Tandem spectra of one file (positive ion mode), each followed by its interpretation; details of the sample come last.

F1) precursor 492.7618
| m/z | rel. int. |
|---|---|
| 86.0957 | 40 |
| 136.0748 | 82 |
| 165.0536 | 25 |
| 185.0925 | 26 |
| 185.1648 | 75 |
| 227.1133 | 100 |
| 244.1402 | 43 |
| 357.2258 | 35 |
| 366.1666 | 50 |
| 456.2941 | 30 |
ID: By mass alone: 86.0957 C5H12N+. RT 176 s.

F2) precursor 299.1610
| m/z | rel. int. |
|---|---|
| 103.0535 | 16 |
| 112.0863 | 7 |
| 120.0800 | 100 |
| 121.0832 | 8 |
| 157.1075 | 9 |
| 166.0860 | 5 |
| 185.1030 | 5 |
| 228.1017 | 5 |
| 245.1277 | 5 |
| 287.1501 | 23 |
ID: By mass alone: 157.1075 C6H13N4O+, 112.0863 C5H10N3+, 103.0535 C8H7+. Ranked ion formulas (unconfirmed): C14H23N2O5+, score 0.09. RT 159 s.

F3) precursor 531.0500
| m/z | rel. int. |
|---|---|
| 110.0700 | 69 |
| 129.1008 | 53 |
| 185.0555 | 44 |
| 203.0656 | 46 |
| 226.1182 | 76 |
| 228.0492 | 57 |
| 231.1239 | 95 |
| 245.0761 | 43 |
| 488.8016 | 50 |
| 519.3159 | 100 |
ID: Not annotated. RT 173 s.

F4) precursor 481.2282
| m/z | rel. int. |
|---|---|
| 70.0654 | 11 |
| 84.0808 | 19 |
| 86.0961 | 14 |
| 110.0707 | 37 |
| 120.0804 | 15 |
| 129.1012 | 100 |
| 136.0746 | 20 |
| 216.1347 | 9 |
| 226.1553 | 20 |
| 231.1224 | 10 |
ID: By mass alone: 110.0707 C5H8N3+, 86.0961 C5H12N+, 84.0808 C5H10N+, 70.0654 C4H8N+. RT 168 s.

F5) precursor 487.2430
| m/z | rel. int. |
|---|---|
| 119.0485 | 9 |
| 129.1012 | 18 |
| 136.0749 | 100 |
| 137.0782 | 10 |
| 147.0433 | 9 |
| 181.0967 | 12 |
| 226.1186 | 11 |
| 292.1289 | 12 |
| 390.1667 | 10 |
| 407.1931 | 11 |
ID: No annotation. RT 180 s.

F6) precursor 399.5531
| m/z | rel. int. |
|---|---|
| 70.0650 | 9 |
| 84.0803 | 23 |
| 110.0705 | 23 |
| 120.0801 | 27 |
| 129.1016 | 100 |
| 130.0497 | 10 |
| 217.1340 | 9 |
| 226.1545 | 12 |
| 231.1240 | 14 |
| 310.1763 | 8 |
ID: By mass alone: 130.0497 C5H8NO3+, 110.0705 C5H8N3+, 84.0803 C5H10N+, 70.0650 C4H8N+. RT 176 s.

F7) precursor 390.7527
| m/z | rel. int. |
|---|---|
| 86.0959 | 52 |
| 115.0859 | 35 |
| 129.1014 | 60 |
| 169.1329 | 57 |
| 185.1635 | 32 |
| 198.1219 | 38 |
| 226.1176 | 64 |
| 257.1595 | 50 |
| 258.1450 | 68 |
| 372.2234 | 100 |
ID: By mass alone: 115.0859 C5H11N2O+, 86.0959 C5H12N+. RT 166 s.

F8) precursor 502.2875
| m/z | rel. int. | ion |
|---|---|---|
| 86.0959 | 25 | C5H12N+ |
| 101.0703 | 17 | C4H9N2O+ |
| 129.0650 | 16 | C5H9N2O2+ |
| 132.1012 | 24 | C6H14NO2+ |
| 197.1281 | 38 | C10H17N2O2+ |
| 215.1390 | 48 | C10H19N2O3+ |
| 240.0977 | 24 | C10H14N3O4+ |
| 242.1499 | 87 | C11H20N3O3+ |
| 243.1342 | 100 | C11H19N2O4+ |
| 260.1604 | 27 | C11H22N3O4+ |
ID: Ion formula probably C22H40N5O8+. This scan alone may not settle the call. Confidence 0.67. RT 169 s.

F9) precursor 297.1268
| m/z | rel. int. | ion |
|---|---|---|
| 84.0805 | 13 | C5H10N+ |
| 103.0541 | 9 | C8H7+ (C6H14N2O3S lost) |
| 104.0522 | 32 | C4H10NS+ (C10H11NO3 lost) |
| 110.0702 | 22 |  |
| 120.0798 | 100 |  |
| 121.0829 | 13 |  |
| 129.1018 | 24 | C6H13N2O+ (C8H8O2S lost) |
| 166.0859 | 20 | C9H12NO2+ (C5H9NOS lost) |
| 176.1169 | 10 |  |
| 186.0899 | 7 | C12H12NO+ (C2H9NO2S lost) |
ID: Likely H-Met-Phe-OH, CSCCC(N)C(=O)NC(Cc1ccccc1)C(=O)O or a close isomer (C14H20N2O3S, [M+H]+). Confidence 0.85. RT 165 s.
Structure candidates for C14H20N2O3S [M+H]+, most likely first: H-Met-Phe-OH, CSCCC(N)C(=O)NC(Cc1ccccc1)C(=O)O (0.30) | something else (0.70)

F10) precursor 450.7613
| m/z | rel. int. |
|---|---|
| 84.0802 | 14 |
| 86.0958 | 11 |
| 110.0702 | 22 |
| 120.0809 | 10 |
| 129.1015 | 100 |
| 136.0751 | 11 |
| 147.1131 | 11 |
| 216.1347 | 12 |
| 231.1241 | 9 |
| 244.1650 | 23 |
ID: By mass alone: 86.0958 C5H12N+, 84.0802 C5H10N+. RT 167 s.

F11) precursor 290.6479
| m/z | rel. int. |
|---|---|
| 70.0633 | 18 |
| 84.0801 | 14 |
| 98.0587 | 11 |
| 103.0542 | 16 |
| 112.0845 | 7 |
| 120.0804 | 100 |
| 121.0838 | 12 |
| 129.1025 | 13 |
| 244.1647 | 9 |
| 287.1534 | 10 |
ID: By mass alone: 84.0801 C5H10N+. RT 162 s.

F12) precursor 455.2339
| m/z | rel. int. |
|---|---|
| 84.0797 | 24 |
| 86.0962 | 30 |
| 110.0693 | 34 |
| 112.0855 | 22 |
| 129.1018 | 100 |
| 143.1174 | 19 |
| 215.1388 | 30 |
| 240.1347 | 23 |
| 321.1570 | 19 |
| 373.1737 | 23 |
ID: By mass alone: 86.0962 C5H12N+, 84.0797 C5H10N+. RT 158 s.

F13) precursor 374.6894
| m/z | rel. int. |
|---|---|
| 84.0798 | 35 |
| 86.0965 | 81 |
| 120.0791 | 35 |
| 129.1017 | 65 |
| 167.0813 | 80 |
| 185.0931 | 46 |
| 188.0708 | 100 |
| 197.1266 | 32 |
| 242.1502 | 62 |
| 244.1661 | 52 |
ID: By mass alone: 86.0965 C5H12N+, 84.0798 C5H10N+. RT 183 s.

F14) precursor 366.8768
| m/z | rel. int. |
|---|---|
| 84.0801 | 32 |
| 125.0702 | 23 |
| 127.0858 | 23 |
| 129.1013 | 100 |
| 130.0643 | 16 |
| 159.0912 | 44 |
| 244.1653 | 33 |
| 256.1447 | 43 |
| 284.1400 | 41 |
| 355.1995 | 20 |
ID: By mass alone: 159.0912 C10H11N2+, 130.0643 C9H8N+, 84.0801 C5H10N+. RT 179 s.

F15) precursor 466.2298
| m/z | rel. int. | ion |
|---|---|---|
| 84.0796 | 23 | C5H10N+ |
| 86.0956 | 22 | C5H12N+ |
| 110.0710 | 18 | C5H8N3+ |
| 120.0795 | 100 |  |
| 129.1012 | 53 | C6H13N2O+ |
| 136.0742 | 61 | C6H8N4+• |
| 143.1163 | 60 |  |
| 171.1119 | 35 | C8H15N2O2+ |
| 237.0848 | 22 |  |
| 262.0695 | 23 | C13H12NO5+ |
ID: Ion C21H32N5O7+, likely [M+H]+ of C21H31N5O7; structure open. Class: Polypeptides. This scan alone may not settle the call. Confidence 0.84. RT 163 s.
Structure candidates for C21H31N5O7 [M+H]+, most likely first: CC(C)CC(NC(=O)CN)C(=O)NC(CC(N)=O)C(=O)NC(Cc1ccc(O)cc1)C(=O)O (in silico) (0.14) | CCC(C)C(NC(=O)CN)C(=O)NC(CC(N)=O)C(=O)NC(Cc1ccc(O)cc1)C(=O)O (in silico) (0.03) | something else (0.83)

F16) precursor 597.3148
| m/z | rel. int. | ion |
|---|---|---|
| 120.0796 | 11 |  |
| 276.1337 | 7 | C14H18N3O3+ |
| 277.1181 | 8 |  |
| 287.1497 | 26 |  |
| 288.1528 | 5 |  |
| 304.1763 | 12 |  |
| 433.2196 | 9 | C20H29N6O5+ (C9H12N2O lost) |
| 450.2459 | 23 | C20H32N7O5+ (C9H9NO lost) |
| 451.2483 | 6 |  |
| 597.3140 | 100 | C29H41N8O6+ (precursor) |
ID: Ion C29H41N8O6+, likely [M+H]+ of C29H40N8O6; structure open. This scan alone may not settle the call. Confidence 0.87. RT 162 s.
Structure candidates for C29H40N8O6 [M+H]+, most likely first: N=C(N)NCCCC(NC(=O)C(N)Cc1ccccc1)C(=O)NC(CCC(N)=O)C(=O)NC(Cc1ccccc1)C(=O)O (in silico) (0.19) | something else (0.81)

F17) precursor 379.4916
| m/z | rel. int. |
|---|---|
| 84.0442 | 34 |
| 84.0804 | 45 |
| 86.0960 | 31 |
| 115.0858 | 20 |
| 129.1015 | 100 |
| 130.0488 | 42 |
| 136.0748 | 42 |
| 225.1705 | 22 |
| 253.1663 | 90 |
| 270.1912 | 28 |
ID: By mass alone: 115.0858 C5H11N2O+, 86.0960 C5H12N+, 84.0804 C5H10N+, 84.0442 C4H6NO+. RT 181 s.

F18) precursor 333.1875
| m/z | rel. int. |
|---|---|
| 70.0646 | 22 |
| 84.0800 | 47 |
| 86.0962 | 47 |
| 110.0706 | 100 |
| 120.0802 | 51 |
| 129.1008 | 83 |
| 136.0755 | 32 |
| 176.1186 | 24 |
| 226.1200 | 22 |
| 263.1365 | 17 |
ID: By mass alone: 110.0706 C5H8N3+, 86.0962 C5H12N+, 84.0800 C5H10N+, 70.0646 C4H8N+. RT 181 s.

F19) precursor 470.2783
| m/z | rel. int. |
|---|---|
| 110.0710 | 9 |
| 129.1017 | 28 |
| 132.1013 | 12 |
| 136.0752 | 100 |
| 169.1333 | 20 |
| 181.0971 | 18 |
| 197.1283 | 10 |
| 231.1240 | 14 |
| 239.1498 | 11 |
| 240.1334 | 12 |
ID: Unassigned. RT 173 s.

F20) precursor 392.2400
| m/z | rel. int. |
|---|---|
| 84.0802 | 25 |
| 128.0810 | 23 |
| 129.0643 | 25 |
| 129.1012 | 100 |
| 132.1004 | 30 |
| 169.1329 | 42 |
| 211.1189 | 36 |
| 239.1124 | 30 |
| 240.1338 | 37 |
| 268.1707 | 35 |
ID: By mass alone: 128.0810 C5H10N3O+, 84.0802 C5H10N+. Ranked ion formulas (unconfirmed): C17H34N3O7+, score 0.10. RT 160 s.

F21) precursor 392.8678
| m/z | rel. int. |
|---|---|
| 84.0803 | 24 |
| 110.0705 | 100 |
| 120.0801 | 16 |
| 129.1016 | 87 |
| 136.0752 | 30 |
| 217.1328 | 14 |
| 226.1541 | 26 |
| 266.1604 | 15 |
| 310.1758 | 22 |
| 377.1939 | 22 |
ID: By mass alone: 110.0705 C5H8N3+, 84.0803 C5H10N+. RT 174 s.

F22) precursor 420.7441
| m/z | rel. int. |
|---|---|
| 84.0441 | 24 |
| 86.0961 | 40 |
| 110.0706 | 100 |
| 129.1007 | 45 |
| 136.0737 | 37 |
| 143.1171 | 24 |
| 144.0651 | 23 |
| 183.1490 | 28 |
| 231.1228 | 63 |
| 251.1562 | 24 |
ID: By mass alone: 144.0651 C6H10NO3+, 110.0706 C5H8N3+, 86.0961 C5H12N+, 84.0441 C4H6NO+. RT 164 s.

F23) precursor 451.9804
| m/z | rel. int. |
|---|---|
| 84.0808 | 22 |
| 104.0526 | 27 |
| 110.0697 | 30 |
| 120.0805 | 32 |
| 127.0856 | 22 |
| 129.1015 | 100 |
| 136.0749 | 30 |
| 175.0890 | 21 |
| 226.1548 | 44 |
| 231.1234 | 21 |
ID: By mass alone: 84.0808 C5H10N+. RT 177 s.

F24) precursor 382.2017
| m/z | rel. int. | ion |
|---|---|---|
| 72.0806 | 13 | C4H10N+ |
| 84.0801 | 37 | C5H10N+ |
| 86.0955 | 31 | C5H12N+ |
| 110.0718 | 12 | C5H8N3+ |
| 120.0805 | 24 |  |
| 129.1012 | 100 | C6H13N2O+ |
| 136.0751 | 81 | C8H10NO+ |
| 144.0649 | 20 | C6H10NO3+ |
| 189.0848 | 18 |  |
| 199.0703 | 20 | C8H11N2O4+ (C10H17NO2 lost) |
ID: Ion C18H28N3O6+, likely [M+H]+ of C18H27N3O6; structure open. This scan alone may not settle the call. Confidence 0.83. RT 164 s.
Structure candidates for C18H27N3O6 [M+H]+, most likely first: Ser-Tyr-Ile, CCC(C)C(NC(=O)C(Cc1ccc(O)cc1)NC(=O)C(N)CO)C(=O)O (0.14) | Ser-Tyr-Leu, CC(C)CC(NC(=O)C(Cc1ccc(O)cc1)NC(=O)C(N)CO)C(=O)O (0.11) | something else (0.75)

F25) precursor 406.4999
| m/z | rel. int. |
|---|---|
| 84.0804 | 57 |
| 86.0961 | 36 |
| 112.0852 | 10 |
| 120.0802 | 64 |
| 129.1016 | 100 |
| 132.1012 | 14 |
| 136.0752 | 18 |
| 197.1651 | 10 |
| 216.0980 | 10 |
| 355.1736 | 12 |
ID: By mass alone: 86.0961 C5H12N+, 84.0804 C5H10N+. RT 181 s.

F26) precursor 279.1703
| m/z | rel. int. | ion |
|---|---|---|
| 69.0708 | 7 |  |
| 70.0658 | 3 |  |
| 86.0961 | 100 | C5H12N+ (C10H11NO3 lost) |
| 87.0987 | 5 |  |
| 103.0525 | 4 |  |
| 120.0799 | 73 |  |
| 121.0836 | 4 |  |
| 131.0478 | 3 |  |
| 149.0573 | 2 |  |
| 166.0863 | 11 | C9H12NO2+ (C6H11NO lost) |
ID: Likely H-Ile-Phe, CCC(C)C(N)C(=O)NC(Cc1ccccc1)C(=O)O or a close isomer (C15H22N2O3, [M+H]+). Confidence 0.73. RT 173 s.
Structure candidates for C15H22N2O3 [M+H]+, most likely first: H-Ile-Phe, CCC(C)C(N)C(=O)NC(Cc1ccccc1)C(=O)O (0.35) | H-Leu-Phe-OH, CC(C)CC(N)C(=O)NC(Cc1ccccc1)C(=O)O (0.22) | something else (0.43)

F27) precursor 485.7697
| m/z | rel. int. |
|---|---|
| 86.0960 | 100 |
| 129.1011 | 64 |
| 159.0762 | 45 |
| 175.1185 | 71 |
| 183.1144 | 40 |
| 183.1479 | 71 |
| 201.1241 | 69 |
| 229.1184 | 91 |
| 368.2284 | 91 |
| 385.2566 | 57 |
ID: By mass alone: 159.0762 C6H11N2O3+, 86.0960 C5H12N+. RT 163 s.

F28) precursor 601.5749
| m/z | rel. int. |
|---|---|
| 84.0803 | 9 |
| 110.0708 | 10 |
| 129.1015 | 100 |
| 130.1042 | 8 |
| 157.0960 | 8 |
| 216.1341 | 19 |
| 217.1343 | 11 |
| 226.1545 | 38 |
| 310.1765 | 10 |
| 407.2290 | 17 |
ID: By mass alone: 110.0708 C5H8N3+, 84.0803 C5H10N+. RT 176 s.

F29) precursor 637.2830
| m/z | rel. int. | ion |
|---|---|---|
| 129.1020 | 32 | C6H13N2O+ |
| 136.0761 | 12 | C8H10NO+ |
| 157.0965 | 19 | C7H13N2O2+ |
| 185.0910 | 26 | C8H13N2O3+ |
| 189.0857 | 17 |  |
| 217.0818 | 49 |  |
| 253.1196 | 18 | C13H13N6+ |
| 350.1716 | 100 | C17H24N3O5+ |
| 351.1727 | 19 |  |
| 421.2106 | 14 | C25H29N2O4+ |
ID: Ion C28H41N6O11+, likely [M+H]+ of C28H40N6O11; structure open. Class: Polypeptides. This scan alone may not settle the call. Confidence 0.89. RT 180 s.

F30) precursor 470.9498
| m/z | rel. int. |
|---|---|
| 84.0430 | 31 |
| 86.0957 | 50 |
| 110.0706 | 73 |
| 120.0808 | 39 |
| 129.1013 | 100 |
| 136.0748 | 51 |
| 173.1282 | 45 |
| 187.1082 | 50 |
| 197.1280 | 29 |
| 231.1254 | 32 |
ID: By mass alone: 110.0706 C5H8N3+, 86.0957 C5H12N+. RT 178 s.

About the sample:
Organism: Mus musculus
MS platform: impact
Method: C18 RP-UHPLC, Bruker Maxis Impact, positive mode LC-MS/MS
Tags: GNPS, Metabolomics, mus musculus
